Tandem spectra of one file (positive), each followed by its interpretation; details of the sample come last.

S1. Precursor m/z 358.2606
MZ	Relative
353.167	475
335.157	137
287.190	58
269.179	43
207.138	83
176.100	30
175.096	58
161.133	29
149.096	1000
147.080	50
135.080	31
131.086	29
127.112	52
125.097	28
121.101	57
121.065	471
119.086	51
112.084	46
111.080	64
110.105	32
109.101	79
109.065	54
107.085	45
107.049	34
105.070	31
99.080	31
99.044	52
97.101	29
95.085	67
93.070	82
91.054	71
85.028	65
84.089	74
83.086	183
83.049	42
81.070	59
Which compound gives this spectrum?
Low-mass fragments fit 149.096 C10H13O+, 127.112 C8H15O+, 121.101 C9H13+, 121.065 C8H9O+, 119.086 C9H11+, 111.080 C7H11O+, 109.101 C8H13+, 109.065 C7H9O+, 99.044 C5H7O2+, 95.085 C7H11+, 93.070 C7H9+, 91.054 C7H7+, 85.028 C4H5O2+, 83.086 C6H11+, 81.070 C6H9+. No formula scored well. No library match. Elutes at 5.3 min.

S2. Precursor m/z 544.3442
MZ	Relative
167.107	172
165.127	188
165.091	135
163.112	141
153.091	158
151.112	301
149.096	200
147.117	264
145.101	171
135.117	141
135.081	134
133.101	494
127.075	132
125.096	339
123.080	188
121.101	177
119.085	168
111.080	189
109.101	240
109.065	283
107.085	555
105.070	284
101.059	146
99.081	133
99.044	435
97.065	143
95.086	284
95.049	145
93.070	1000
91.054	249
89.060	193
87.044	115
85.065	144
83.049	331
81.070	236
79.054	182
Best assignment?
Low-mass fragments fit 165.127 C11H17O+, 165.091 C10H13O2+, 153.091 C9H13O2+, 151.112 C10H15O+, 149.096 C10H13O+, 147.117 C11H15+, 145.101 C11H13+, 135.117 C10H15+, 135.081 C9H11O+, 133.101 C10H13+, 127.075 C7H11O2+, 125.096 C8H13O+, 123.080 C8H11O+, 121.101 C9H13+, 119.085 C9H11+, 111.080 C7H11O+, 109.101 C8H13+, 109.065 C7H9O+, 107.085 C8H11+, 105.070 C8H9+, 101.059 C5H9O2+, 99.081 C6H11O+, 99.044 C5H7O2+, 97.065 C6H9O+, 95.086 C7H11+, 95.049 C6H7O+, 93.070 C7H9+, 91.054 C7H7+, 89.060 C4H9O2+, 87.044 C4H7O2+, 85.065 C5H9O+, 83.049 C5H7O+, 81.070 C6H9+, 79.054 C6H7+. Tentative formulas, best first: C32H50NO4S+, score 0.20. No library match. Elutes at 5.3 min.

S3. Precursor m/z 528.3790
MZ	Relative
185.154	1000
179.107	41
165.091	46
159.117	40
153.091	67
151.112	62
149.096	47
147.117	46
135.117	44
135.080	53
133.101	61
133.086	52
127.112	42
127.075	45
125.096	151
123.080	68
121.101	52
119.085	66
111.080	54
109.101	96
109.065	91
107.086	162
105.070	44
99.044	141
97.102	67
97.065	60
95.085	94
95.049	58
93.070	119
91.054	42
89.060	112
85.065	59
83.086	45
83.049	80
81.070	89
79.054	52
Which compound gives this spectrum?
Low-mass fragments fit 153.091 C9H13O2+, 151.112 C10H15O+, 135.080 C9H11O+, 133.101 C10H13+, 133.086 C6H13O3+, 125.096 C8H13O+, 123.080 C8H11O+, 121.101 C9H13+, 119.085 C9H11+, 111.080 C7H11O+, 109.101 C8H13+, 109.065 C7H9O+, 107.086 C8H11+, 99.044 C5H7O2+, 97.102 C7H13+, 97.065 C6H9O+, 95.085 C7H11+, 95.049 C6H7O+, 93.070 C7H9+, 89.060 C4H9O2+, 85.065 C5H9O+, 83.049 C5H7O+, 81.070 C6H9+, 79.054 C6H7+. Tentative formulas, best first: C31H50N3O4+, score 0.48. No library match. Elutes at 5.3 min.

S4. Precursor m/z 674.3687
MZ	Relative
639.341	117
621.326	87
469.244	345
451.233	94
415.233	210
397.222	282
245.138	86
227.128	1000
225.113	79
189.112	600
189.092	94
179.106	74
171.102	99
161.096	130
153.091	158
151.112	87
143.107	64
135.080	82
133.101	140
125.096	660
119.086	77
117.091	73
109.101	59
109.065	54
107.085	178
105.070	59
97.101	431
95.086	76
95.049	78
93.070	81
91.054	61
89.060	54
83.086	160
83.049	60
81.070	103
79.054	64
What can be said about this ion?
Low-mass fragments fit 171.102 C9H15O3+, 153.091 C9H13O2+, 151.112 C10H15O+, 143.107 C8H15O2+, 135.080 C9H11O+, 133.101 C10H13+, 125.096 C8H13O+, 119.086 C9H11+, 117.091 C6H13O2+, 109.101 C8H13+, 109.065 C7H9O+, 107.085 C8H11+, 105.070 C8H9+, 97.101 C7H13+, 95.086 C7H11+, 95.049 C6H7O+, 93.070 C7H9+, 91.054 C7H7+, 89.060 C4H9O2+, 83.086 C6H11+, 83.049 C5H7O+, 81.070 C6H9+, 79.054 C6H7+. Tentative formulas, best first: C32H56N3O10S+, score 0.15. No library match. Elutes at 5.4 min.

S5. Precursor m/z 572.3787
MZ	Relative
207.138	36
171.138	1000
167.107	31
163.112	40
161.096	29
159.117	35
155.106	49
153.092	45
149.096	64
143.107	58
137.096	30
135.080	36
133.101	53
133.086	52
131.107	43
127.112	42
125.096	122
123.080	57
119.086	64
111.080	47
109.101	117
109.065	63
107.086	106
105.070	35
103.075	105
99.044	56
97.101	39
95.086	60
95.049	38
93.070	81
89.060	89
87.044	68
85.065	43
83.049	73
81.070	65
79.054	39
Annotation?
Ion C30H54NO9+, likely [M+NH4]+ of C30H50O9; structure open. Elutes at 5.4 min.
Peak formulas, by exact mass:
171.138 C10H19O2+
155.106 C9H15O2+
153.092 C9H13O2+
149.096 C10H13O+
143.107 C8H15O2+
133.101 C10H13+
133.086 C6H13O3+
131.107 C7H15O2+
127.112 C8H15O+
125.096 C8H13O+
123.080 C8H11O+
119.086 C9H11+
111.080 C7H11O+
109.101 C8H13+
109.065 C7H9O+
107.086 C8H11+
103.075 C5H11O2+
99.044 C5H7O2+
95.086 C7H11+
93.070 C7H9+
89.060 C4H9O2+
87.044 C4H7O2+
85.065 C5H9O+
83.049 C5H7O+
81.070 C6H9+

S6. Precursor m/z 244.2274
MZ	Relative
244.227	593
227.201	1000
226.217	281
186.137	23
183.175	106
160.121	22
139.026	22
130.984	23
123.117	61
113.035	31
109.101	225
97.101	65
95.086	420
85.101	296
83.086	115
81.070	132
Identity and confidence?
[M+H]+ of C14H29NO2; a weak lead is N-lauroylethanolamine, CCCCCCCCCCCC(=O)NCCO or something close to it. Class: Organonitrogen compounds. Elutes at 5.3 min.
Peak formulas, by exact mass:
244.227 precursor
227.201 C14H27O2+ (loss of NH3)
226.217 C14H28NO+ (loss of H2O)
183.175 C12H23O+ (loss of C2H7NO)
123.117 C9H15+ (loss of C5H15NO2)
109.101 C8H13+ (loss of C6H17NO2)
97.101 C7H13+ (loss of C7H17NO2)
95.086 C7H11+ (loss of C7H19NO2)
85.101 C6H13+ (loss of C8H17NO2)
83.086 C6H11+ (loss of C8H19NO2)
81.070 C6H9+ (loss of C8H21NO2)
Candidates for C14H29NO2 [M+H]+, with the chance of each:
N-lauroylethanolamine, CCCCCCCCCCCC(=O)NCCO: 52%
N-(3-hydroxypropyl)undecanamide, CCCCCCCCCCC(=O)NCCCO: 11%
2-aminoethyl dodecanoate, CCCCCCCCCCCC(=O)OCCN: 5%
none of these: 32%

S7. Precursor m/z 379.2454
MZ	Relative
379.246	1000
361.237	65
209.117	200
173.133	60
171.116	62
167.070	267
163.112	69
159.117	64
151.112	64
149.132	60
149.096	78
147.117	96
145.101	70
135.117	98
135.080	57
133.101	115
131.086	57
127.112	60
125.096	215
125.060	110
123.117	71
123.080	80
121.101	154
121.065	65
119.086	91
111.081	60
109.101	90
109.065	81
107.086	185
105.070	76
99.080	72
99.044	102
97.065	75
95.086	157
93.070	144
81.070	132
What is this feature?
Low-mass fragments fit 173.133 C13H17+, 171.116 C13H15+, 159.117 C12H15+, 151.112 C10H15O+, 149.132 C11H17+, 149.096 C10H13O+, 147.117 C11H15+, 145.101 C11H13+, 135.117 C10H15+, 135.080 C9H11O+, 133.101 C10H13+, 131.086 C10H11+, 127.112 C8H15O+, 125.096 C8H13O+, 125.060 C7H9O2+, 123.117 C9H15+, 123.080 C8H11O+, 121.101 C9H13+, 121.065 C8H9O+, 119.086 C9H11+, 111.081 C7H11O+, 109.101 C8H13+, 109.065 C7H9O+, 107.086 C8H11+, 105.070 C8H9+, 99.080 C6H11O+, 99.044 C5H7O2+, 97.065 C6H9O+, 95.086 C7H11+, 93.070 C7H9+, 81.070 C6H9+. Tentative formulas, best first: C20H36NaO5+, score 0.28. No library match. Elutes at 5.3 min.

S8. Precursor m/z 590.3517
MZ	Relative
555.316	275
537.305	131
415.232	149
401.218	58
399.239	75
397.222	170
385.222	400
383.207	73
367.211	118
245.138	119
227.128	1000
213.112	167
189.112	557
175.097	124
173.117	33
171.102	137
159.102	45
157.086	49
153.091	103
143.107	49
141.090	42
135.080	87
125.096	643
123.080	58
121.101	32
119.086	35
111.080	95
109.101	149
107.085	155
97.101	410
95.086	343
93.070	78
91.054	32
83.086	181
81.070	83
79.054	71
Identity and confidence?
Low-mass fragments fit 171.102 C9H15O3+, 153.091 C9H13O2+, 135.080 C9H11O+, 125.096 C8H13O+, 123.080 C8H11O+, 111.080 C7H11O+, 109.101 C8H13+, 107.085 C8H11+, 97.101 C7H13+, 95.086 C7H11+, 93.070 C7H9+, 83.086 C6H11+, 81.070 C6H9+, 79.054 C6H7+. Tentative formulas, best first: C29H52NO11+, score 0.20. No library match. Elutes at 5.3 min.

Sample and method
Species named by the depositors: Homo sapiens
Instrument: Q Exactive
Preparation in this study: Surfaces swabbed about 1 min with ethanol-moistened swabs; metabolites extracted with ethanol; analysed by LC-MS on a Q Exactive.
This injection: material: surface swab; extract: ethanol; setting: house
Project: Homechem LCMS data
Repository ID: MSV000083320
